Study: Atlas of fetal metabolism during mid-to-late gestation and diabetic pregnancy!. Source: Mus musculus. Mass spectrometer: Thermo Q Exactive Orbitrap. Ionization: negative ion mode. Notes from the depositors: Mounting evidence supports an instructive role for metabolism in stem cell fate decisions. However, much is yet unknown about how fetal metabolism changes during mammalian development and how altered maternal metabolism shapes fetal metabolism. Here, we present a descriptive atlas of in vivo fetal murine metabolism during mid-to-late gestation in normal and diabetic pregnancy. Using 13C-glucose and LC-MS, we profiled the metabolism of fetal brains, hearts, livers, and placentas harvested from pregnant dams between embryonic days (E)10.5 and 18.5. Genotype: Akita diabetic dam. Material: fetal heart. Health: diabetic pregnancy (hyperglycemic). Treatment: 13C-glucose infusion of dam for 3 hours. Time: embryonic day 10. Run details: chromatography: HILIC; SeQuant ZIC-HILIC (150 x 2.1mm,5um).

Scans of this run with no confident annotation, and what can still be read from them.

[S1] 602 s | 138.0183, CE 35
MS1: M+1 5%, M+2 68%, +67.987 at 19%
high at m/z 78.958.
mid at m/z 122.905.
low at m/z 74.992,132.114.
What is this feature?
Reads as inorganic or metal-containing ion. (p = 0.65)

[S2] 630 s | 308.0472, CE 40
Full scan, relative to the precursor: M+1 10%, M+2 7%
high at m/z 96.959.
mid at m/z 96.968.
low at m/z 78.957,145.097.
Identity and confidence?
Reads as inorganic or metal-containing ion. (p = 0.80)

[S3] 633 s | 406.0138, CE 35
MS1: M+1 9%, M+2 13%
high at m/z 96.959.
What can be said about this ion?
Reads as inorganic or metal-containing ion. (p = 0.80)

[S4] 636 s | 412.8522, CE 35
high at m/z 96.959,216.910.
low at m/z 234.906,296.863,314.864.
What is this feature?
Reads as inorganic or metal-containing ion. (p = 0.65)

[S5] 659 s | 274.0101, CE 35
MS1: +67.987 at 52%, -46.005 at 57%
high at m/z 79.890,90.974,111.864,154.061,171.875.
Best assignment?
Reads as inorganic or metal-containing ion. (p = 0.65)

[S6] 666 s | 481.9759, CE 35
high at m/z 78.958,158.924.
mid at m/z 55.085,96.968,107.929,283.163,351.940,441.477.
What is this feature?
Ion formula probably C9H15N3O14P3-. Much of the strong signal is not assigned to this ion.

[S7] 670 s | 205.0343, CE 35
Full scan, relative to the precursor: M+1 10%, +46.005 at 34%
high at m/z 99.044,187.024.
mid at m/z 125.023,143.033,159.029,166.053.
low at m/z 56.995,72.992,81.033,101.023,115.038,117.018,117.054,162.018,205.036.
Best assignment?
Ion formula probably C7H9O7-. The call may need more than this one scan.

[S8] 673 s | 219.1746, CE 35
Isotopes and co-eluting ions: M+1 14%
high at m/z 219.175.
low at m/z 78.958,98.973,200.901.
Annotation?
Ion formula probably C15H23O-. A better scan would help confirm this.

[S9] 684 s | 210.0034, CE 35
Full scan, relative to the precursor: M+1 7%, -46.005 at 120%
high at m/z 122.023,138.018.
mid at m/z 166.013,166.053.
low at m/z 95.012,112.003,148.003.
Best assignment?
Ion formula probably C8H4NO6-.

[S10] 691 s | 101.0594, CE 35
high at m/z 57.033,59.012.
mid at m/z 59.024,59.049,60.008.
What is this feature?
Mass differences fit C3H6 to 59.012. No confident formula. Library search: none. The spectrum may be mixed.

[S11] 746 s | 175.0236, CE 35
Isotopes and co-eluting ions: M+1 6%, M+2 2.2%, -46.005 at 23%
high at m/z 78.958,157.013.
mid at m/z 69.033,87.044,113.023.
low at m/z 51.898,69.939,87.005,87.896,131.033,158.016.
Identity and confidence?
Composition C6H7O6-; not identified further. A better scan would help confirm this.

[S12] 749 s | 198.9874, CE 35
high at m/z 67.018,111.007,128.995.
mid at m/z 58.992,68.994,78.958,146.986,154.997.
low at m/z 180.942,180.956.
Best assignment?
Ion formula probably C7H3O7-. The spectrum may be mixed.

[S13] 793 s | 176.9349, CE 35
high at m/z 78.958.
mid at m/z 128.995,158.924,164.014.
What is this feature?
Reads as inorganic or metal-containing ion. A better scan would help confirm this. (p = 0.78) The spectrum may be mixed.

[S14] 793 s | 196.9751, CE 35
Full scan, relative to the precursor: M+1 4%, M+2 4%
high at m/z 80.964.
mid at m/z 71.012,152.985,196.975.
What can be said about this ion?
Reads as inorganic or metal-containing ion. (p = 0.80)

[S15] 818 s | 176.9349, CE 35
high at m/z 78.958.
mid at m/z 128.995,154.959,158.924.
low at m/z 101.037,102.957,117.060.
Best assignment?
Reads as inorganic or metal-containing ion. (p = 0.80) The spectrum may be mixed.

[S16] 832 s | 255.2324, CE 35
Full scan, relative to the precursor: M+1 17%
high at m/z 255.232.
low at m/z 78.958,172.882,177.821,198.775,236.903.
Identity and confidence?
Ion formula probably C16H31O2-.

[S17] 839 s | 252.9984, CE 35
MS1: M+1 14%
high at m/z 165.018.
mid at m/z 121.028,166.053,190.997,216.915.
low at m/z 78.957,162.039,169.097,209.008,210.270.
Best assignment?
Composition C10H5O8-; not identified further.

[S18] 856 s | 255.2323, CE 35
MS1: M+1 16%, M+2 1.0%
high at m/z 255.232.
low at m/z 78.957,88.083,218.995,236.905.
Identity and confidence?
Ion formula probably C16H31O2-.

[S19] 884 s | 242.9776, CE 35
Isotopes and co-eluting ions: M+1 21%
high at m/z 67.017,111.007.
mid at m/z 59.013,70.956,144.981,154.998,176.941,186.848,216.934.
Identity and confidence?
Ion C8H3O9-, likely [M-H]- of C8H4O9; structure open.

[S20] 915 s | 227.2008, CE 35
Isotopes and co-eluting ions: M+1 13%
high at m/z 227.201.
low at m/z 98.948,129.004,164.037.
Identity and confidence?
Ion formula probably C14H27O2-.

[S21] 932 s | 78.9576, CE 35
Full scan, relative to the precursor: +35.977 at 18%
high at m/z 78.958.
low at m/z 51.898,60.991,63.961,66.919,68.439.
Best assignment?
Reads as inorganic or metal-containing ion. (p = 0.65)

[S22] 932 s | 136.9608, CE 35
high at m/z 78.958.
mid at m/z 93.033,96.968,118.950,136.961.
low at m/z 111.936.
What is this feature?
Reads as inorganic or metal-containing ion. (p = 0.80) The spectrum may be mixed.
